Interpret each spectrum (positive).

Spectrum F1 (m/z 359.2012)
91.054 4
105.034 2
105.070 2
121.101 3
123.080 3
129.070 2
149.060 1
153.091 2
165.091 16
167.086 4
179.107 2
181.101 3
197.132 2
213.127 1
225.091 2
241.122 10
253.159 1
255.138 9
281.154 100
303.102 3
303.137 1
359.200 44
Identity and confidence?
Tentative formulas, best first: C25H27O2+, score 0.60. Under C25H27O2+: fragments: 281.154 C19H21O2+, 255.138 C17H19O2+, 241.122 C16H17O2+, 165.091 C10H13O2+, 91.054 C7H7+. Neutral losses: C6H6 to 281.154. RT = 20.6 min

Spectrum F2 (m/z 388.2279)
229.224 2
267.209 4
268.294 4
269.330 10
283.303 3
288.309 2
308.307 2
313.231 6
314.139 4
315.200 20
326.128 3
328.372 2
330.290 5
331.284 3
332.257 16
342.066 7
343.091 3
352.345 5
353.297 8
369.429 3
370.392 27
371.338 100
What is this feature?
Tentative composition C26H30NO2+. A better scan would help confirm this. Some main peaks are unassigned, so the spectrum may be mixed. RT = 20.6 min

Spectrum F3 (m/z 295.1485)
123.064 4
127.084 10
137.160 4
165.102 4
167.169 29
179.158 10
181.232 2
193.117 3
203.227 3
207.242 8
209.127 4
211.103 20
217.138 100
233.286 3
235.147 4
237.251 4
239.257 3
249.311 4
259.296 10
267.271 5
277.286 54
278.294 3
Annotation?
Tentative composition C23H19+. A better scan would help confirm this. Some main peaks are unassigned, so the spectrum may be mixed. RT = 20.7 min

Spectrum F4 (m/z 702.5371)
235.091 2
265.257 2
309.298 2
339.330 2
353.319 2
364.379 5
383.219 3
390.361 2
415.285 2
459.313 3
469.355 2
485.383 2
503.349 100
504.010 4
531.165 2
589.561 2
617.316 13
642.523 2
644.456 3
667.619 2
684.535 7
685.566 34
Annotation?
Composition C35H76NO12+; not identified further. A better scan would help confirm this. Some main peaks are unassigned, so the spectrum may be mixed. RT = 20.7 min

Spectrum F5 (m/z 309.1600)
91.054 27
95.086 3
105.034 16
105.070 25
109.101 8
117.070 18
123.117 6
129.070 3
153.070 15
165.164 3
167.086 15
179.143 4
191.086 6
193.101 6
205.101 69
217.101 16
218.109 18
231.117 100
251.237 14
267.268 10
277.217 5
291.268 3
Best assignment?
Low-mass fragments fit 123.117 C9H15+, 117.070 C9H9+, 109.101 C8H13+, 105.070 C8H9+, 91.054 C7H7+. Often a marker: 91.054 (benzyl or tropylium); isomers are possible. RT = 20.7 min

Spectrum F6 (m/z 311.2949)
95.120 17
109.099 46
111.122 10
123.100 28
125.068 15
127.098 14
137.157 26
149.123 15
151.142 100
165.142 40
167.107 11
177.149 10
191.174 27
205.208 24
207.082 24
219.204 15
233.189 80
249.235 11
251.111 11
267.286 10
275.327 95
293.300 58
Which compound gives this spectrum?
Tentative composition C20H39O2+. Some main peaks are unassigned, so the spectrum may be mixed. RT = 20.7 min

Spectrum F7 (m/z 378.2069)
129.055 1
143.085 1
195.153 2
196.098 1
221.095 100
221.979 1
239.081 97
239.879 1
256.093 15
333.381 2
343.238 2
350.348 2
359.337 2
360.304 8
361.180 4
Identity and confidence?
Tentative composition C24H28NO3+. RT = 20.7 min

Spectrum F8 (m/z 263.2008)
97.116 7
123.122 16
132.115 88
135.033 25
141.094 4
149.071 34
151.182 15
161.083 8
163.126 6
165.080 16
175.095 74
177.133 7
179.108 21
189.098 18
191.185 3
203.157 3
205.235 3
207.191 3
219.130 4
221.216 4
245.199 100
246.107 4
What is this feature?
Composition C17H27O2+; not identified further. A better scan would help confirm this. Some main peaks are unassigned, so the spectrum may be mixed. RT = 20.8 min

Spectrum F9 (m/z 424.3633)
91.054 5 C7H7+
92.900 3
97.102 4 C7H13+
105.034 5 C7H5O+
106.890 3
111.117 7 C8H15+
123.907 3
131.085 8 C10H11+
133.086 100
151.096 8 C6H15O4+
177.112 20
195.123 7 C8H19O5+
199.135 5
227.120 3
239.149 37 C10H23O6+
257.246 6
290.955 3
303.960 3
310.012 3
346.143 4
389.210 5
407.338 16 C22H47O6+
Which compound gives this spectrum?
Likely Laureth-5, CCCCCCCCCCCCOCCOCCOCCOCCOCCO or a close isomer (C22H46O6, [M+NH4]+). RT = 20.8 min.
Candidates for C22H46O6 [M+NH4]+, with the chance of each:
Laureth-5, CCCCCCCCCCCCOCCOCCOCCOCCOCCO: 0.78
none of these: 0.22

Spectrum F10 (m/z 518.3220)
104.107 58 C5H14NO+
146.982 10 C2H5NaO4P+
313.274 6 C19H37O3+
415.223 1
459.249 100 C21H41NaO7P+
518.323 10 C24H50NNaO7P+ precursor
What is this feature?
Likely the lipid LPC 16:0 (C24H50NO7P, [M+Na]+). RT = 20.9 min

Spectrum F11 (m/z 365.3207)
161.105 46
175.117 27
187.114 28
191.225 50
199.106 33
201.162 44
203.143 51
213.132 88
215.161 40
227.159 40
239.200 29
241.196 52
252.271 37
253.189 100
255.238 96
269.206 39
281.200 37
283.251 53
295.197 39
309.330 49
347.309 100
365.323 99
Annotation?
Tentative composition C27H41+. Another ion of the same compound would help confirm this. Some main peaks are unassigned, so the spectrum may be mixed. RT = 20.9 min

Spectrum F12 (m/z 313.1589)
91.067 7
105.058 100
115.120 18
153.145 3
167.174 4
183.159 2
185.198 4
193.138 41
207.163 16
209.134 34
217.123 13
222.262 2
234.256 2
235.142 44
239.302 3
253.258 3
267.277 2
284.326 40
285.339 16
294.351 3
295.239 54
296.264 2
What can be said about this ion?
Composition C23H21O+; not identified further. A better scan would help confirm this. Some main peaks are unassigned, so the spectrum may be mixed. RT = 21.0 min

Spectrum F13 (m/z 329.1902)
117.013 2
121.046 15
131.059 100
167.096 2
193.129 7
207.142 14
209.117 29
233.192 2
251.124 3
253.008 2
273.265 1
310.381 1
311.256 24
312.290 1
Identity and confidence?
Tentative composition C24H25O+. A better scan would help confirm this. Some main peaks are unassigned, so the spectrum may be mixed. RT = 21.0 min

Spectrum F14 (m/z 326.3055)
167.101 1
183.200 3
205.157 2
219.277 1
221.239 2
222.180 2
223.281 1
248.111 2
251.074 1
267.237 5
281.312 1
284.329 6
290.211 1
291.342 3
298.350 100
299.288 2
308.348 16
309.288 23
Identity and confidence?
Tentative composition C20H40NO2+. Some main peaks are unassigned, so the spectrum may be mixed. RT = 21.0 min

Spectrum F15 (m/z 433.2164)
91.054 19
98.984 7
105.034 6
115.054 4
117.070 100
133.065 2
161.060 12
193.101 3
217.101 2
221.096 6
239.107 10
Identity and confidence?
Tentative formulas, best first: C19H33N2O9+, score 0.15. Low-mass fragments fit 117.070 C9H9+, 91.054 C7H7+. Often a marker: 91.054 (benzyl or tropylium); isomers are possible. RT = 21.1 min

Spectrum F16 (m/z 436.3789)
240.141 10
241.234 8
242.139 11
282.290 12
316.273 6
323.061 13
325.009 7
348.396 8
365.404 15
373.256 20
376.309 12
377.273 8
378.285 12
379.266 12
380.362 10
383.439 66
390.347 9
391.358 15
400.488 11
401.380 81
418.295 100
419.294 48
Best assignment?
Tentative composition C27H50NO3+. A better scan would help confirm this. Some main peaks are unassigned, so the spectrum may be mixed. RT = 21.1 min

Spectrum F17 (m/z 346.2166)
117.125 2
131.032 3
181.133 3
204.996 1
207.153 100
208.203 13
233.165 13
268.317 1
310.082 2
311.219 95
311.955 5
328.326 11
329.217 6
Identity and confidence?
Tentative formulas, best first: C16H32N3O3S+, score 0.14. RT = 21.2 min

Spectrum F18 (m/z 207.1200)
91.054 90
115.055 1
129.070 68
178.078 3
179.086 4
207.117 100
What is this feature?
Tentative formulas, best first: C13H19S+, score 0.73. Under C13H19S+: fragments: 129.070 C10H9+, 91.054 C7H7+. RT = 21.2 min

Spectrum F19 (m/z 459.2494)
91.054 4 C7H7+
105.034 7 C7H5O+
105.070 2 C8H9+
117.070 8 C9H9+
129.070 1
131.086 2 C10H11+
145.101 1
146.982 28 C2H5NaO4P+
167.085 1 C13H11+
181.101 1 C14H13+
193.101 2 C15H13+
205.101 1
207.117 1
217.101 1
219.116 2 C17H15+
223.112 1
264.138 1
313.274 20 C19H37O3+
339.290 1
403.204 2
415.223 3
459.248 100 C21H41NaO7P+ precursor
Annotation?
Tentative composition C21H41NaO7P+. A better scan would help confirm this. RT = 21.2 min.
Candidates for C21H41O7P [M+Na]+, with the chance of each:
C=COP(=O)(O)OCC(O)COC(=O)CCCCCCCCCCCCCCC: 0.14
CCCCCCCCCCCCCCCC(=O)OCC(O)COP1(=O)OCCO1 (in silico): 0.05
none of these: 0.81

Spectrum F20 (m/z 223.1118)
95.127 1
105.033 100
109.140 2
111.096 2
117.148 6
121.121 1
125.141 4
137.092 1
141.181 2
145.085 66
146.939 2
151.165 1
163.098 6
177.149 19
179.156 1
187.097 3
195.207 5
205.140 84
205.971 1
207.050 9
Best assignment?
Composition C16H15O+; not identified further. A better scan would help confirm this. Some main peaks are unassigned, so the spectrum may be mixed. RT = 21.3 min

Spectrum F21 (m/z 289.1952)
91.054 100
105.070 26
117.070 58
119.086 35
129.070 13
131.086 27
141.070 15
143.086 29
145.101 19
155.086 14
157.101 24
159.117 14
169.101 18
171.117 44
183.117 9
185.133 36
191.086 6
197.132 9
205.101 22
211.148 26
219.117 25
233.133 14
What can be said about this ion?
Tentative formulas, best first: C22H25+, score 0.84. Under C22H25+: peaks explained: 233.133 C18H17+, 219.117 C17H15+, 211.148 C16H19+, 205.101 C16H13+, 197.132 C15H17+, 191.086 C15H11+, 185.133 C14H17+, 183.117 C14H15+, 171.117 C13H15+, 169.101 C13H13+, 159.117 C12H15+, 157.101 C12H13+, 155.086 C12H11+, 145.101 C11H13+, 143.086 C11H11+, 141.070 C11H9+, 131.086 C10H11+, 129.070 C10H9+, 119.086 C9H11+, 117.070 C9H9+, 105.070 C8H9+, 91.054 C7H7+. Neutral losses: C4H8 to 233.133, C6H6 to 211.148. RT = 21.3 min

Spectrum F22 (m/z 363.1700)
133.086 2
195.123 2
251.047 58 C12H12O4P+
306.184 1
307.110 100 C16H20O4P+
307.196 1
363.172 53 C20H28O4P+ precursor
Best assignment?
Ion C20H28O4P+, likely [M+H]+ of C20H27O4P; structure open. RT = 21.3 min.
Candidates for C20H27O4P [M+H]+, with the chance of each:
bis(4-tert-butylphenyl) hydrogen phosphate, CC(C)(C)c1ccc(OP(=O)(O)Oc2ccc(C(C)(C)C)cc2)cc1: 0.28
bis(2-tert-butylphenyl) hydrogen phosphate, CC(C)(C)c1ccccc1OP(=O)(O)Oc1ccccc1C(C)(C)C: 0.08
none of these: 0.64

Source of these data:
Species: Homo sapiens
Instrument: LTQ Orbitrap Velos
Study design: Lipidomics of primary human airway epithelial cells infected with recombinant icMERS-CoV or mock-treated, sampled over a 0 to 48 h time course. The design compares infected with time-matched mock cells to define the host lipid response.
Preparation in this study: MPLEx chloroform/methanol extraction of cells; lipid (organic) phase dried and analysed by reversed-phase LC-MS/MS on LTQ Orbitrap Velos, positive mode, HSS T3 column.
Material: primary human airway epithelial cells
Time: 36 h
Treatment: icMERS-CoV infection
Extract: MPLEx chloroform/methanol, lipid phase
Method: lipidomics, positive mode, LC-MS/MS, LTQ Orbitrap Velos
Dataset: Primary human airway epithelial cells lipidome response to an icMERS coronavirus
